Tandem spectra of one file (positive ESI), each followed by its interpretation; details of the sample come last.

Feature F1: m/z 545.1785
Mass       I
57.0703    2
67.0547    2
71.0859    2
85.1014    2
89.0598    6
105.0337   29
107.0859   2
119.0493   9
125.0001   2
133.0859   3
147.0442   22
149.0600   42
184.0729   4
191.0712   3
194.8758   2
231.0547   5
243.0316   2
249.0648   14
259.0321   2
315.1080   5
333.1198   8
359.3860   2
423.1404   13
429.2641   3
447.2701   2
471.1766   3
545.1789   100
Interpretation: Ion formula probably C27H33N2O6S2+. The call may need more than this one scan. Estimated probability 0.65. Retention time: 5.0 min.
Peaks: 545.1789: C27H33N2O6S2+ (precursor); 471.1766: C25H31N2O3S2+ loss of C2H2O3; 423.1404: C20H27N2O4S2+; 333.1198: C15H25O4S2+; 315.1080: C15H23O3S2+; 249.0648: C13H15NS2+•; 191.0712: C11H11O3+; 149.0600: C9H9O2+; 147.0442: C9H7O2+; 119.0493: C8H7O+; 107.0859: C8H11+; 105.0337: C7H5O+; 85.1014: C6H13+; 71.0859: C5H11+; 67.0547: C5H7+; 57.0703: C4H9+

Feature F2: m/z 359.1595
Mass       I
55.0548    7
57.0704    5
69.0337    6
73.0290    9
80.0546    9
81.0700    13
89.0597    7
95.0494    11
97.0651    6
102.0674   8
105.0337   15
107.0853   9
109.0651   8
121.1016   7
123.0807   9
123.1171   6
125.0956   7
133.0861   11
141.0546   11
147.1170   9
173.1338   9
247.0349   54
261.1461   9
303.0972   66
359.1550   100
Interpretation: Mass differences fit C4H8 to 303.0972. Low-mass fragments fit 147.1170 C11H15+, 141.0546 C7H9O3+, 133.0861 C6H13O3+, 123.1171 C9H15+, 123.0807 C8H11O+, 121.1016 C9H13+, 109.0651 C7H9O+, 107.0853 C8H11+, 97.0651 C6H9O+, 95.0494 C6H7O+, 89.0597 C4H9O2+, 81.0700 C6H9+, 73.0290 C3H5O2+, 69.0337 C4H5O+, 57.0704 C4H9+, 55.0548 C4H7+. Tentative formulas, best first: C19H23N2O5+ 0.16; C15H29NaO6P+ 0.12. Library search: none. Retention time: 5.1 min.

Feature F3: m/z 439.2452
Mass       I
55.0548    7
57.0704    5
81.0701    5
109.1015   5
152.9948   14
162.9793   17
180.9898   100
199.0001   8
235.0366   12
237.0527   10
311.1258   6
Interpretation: C20H40O8P+; most likely C20H39O8P as [M+H]+. No structure assigned. Estimated probability 0.78. Retention time: 5.1 min.
Chance of each structure for C20H39O8P [M+H]+: CCCCOC(=O)C(CC(=O)OCCCCO)P(=O)(OCCCC)OCCCC (in silico): 0.12; CCCCOC(=O)C(CC(=O)OCC(O)CC)P(=O)(OCCCC)OCCCC (in silico): 0.03; none of these: 0.85
Peaks: 311.1258: C12H24O7P+; 237.0527: C8H14O6P+; 235.0366: C8H12O6P+; 199.0001: C4H8O7P+; 180.9898: C4H6O6P+; 162.9793: C4H4O5P+; 152.9948: C3H6O5P+; 109.1015: C8H13+; 81.0701: C6H9+; 57.0704: C4H9+; 55.0548: C4H7+

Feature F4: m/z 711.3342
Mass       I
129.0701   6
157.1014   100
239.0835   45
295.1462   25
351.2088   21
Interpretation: Low-mass fragments fit 157.1014 C12H13+, 129.0701 C10H9+. Formula: undetermined. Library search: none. Retention time: 5.0 min.

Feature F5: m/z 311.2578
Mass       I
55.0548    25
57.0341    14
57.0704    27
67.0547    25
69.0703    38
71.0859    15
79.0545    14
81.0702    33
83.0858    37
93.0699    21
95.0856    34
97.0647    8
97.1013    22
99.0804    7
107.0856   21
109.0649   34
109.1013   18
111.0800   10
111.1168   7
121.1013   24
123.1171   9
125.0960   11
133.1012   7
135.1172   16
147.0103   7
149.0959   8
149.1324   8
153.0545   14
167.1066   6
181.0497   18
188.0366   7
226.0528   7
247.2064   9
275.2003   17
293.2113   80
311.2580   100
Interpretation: Composition C19H35O3+; not identified further. Estimated probability 1.00. Retention time: 5.1 min.
Peaks: 311.2580: C19H35O3+ (precursor); 247.2064: C17H27O+ loss of C2H8O2; 167.1066: C10H15O2+; 149.1324: C11H17+; 149.0959: C10H13O+; 135.1172: C10H15+; 133.1012: C10H13+; 125.0960: C8H13O+; 123.1171: C9H15+; 121.1013: C9H13+; 111.1168: C8H15+; 111.0800: C7H11O+; 109.1013: C8H13+; 109.0649: C7H9O+; 107.0856: C8H11+; 99.0804: C6H11O+; 97.1013: C7H13+; 97.0647: C6H9O+; 95.0856: C7H11+; 93.0699: C7H9+; 83.0858: C6H11+; 81.0702: C6H9+; 79.0545: C6H7+; 71.0859: C5H11+; 69.0703: C5H9+; 67.0547: C5H7+; 57.0704: C4H9+; 57.0341: C3H5O+; 55.0548: C4H7+

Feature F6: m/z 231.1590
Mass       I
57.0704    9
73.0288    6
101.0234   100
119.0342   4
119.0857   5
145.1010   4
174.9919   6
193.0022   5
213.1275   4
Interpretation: [M+H]+ of C12H22O4; best candidate, uncertain: Dibutyl succinate, CCCCOC(=O)CCC(=O)OCCCC. Estimated probability 0.57. Retention time: 5.1 min.
Chance of each structure for C12H22O4 [M+H]+: Dibutyl succinate, CCCCOC(=O)CCC(=O)OCCCC: 0.57; bis(2-methylpropyl) 2-methylpropanedioate, CC(C)COC(=O)C(C)C(=O)OCC(C)C: 0.04; none of these: 0.39
Peaks: 145.1010: C11H13+ loss of CH10O4; 119.0857: C9H11+; 119.0342: C4H7O4+; 101.0234: C4H5O3+; 73.0288: C3H5O2+; 57.0704: C4H9+

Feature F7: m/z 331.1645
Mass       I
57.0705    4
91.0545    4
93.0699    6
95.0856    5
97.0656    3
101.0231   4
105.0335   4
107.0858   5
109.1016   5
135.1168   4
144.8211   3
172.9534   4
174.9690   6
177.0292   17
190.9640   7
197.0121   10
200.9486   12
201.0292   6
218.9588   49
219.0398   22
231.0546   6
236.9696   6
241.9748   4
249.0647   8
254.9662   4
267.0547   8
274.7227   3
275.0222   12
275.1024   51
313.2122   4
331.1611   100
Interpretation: Mass differences fit C4H8 to 275.1024. Low-mass fragments fit 135.1168 C10H15+, 109.1016 C8H13+, 107.0858 C8H11+, 101.0231 C4H5O3+, 95.0856 C7H11+, 93.0699 C7H9+, 91.0545 C7H7+, 57.0705 C4H9+. Formula: undetermined. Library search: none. Retention time: 5.0 min.

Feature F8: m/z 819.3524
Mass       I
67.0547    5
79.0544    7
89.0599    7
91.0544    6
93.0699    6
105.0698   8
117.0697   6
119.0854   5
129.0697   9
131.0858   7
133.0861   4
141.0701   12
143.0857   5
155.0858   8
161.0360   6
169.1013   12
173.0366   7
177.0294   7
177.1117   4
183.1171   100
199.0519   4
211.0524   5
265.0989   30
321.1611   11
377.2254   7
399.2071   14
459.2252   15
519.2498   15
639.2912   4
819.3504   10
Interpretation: Low-mass fragments fit 169.1013 C13H13+, 155.0858 C12H11+, 143.0857 C11H11+, 141.0701 C11H9+, 131.0858 C10H11+, 129.0697 C10H9+, 117.0697 C9H9+, 105.0698 C8H9+, 93.0699 C7H9+, 91.0544 C7H7+, 89.0599 C4H9O2+, 79.0544 C6H7+, 67.0547 C5H7+. Formula: undetermined. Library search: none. Retention time: 5.1 min.

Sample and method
Sample origin: Homo sapiens
MS platform: Q Exactive
Sample metadata: treatment: bacteriophage therapy with antibiotics; method: C18 reverse phase, positive ESI, Q Exactive; time: day 4; extract: methanol-water (4:1); material: saliva swab; clinical group: Staphylococcus aureus device infection
Data set: Bacteriophage
